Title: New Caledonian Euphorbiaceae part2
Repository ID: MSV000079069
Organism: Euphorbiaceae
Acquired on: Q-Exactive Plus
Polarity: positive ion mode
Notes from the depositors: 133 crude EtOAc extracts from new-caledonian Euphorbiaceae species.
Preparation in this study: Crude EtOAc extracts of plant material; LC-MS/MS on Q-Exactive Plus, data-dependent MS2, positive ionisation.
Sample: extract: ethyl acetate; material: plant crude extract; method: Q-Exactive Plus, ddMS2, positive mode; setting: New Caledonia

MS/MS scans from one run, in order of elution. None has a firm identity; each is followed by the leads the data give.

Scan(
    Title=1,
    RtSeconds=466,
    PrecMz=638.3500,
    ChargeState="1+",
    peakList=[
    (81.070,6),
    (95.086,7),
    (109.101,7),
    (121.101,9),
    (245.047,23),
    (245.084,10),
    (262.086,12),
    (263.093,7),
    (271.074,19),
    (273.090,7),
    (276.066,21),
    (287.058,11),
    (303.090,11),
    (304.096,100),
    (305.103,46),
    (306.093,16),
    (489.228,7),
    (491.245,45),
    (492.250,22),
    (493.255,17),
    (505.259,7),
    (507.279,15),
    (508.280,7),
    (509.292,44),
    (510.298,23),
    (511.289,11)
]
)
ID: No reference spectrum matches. No confident formula. Small ions: 109.101 C8H13+, 95.086 C7H11+, 81.070 C6H9+.

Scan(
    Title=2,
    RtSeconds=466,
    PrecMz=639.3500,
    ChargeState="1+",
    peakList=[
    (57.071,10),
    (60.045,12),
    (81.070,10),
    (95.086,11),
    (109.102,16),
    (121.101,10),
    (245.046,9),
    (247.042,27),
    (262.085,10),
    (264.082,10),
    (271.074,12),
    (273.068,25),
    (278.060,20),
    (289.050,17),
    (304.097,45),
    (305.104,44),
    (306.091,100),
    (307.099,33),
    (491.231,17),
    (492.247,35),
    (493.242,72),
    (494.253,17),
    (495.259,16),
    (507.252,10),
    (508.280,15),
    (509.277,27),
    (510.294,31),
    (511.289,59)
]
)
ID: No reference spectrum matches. No confident formula. Small ions: 109.102 C8H13+, 95.086 C7H11+, 81.070 C6H9+, 60.045 C2H6NO+, 57.071 C4H9+.

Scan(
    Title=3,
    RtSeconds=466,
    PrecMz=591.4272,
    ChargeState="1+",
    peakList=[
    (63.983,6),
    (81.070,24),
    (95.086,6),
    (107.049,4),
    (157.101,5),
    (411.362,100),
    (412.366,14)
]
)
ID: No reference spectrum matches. No confident formula. Small ions: 157.101 C12H13+, 95.086 C7H11+, 81.070 C6H9+.
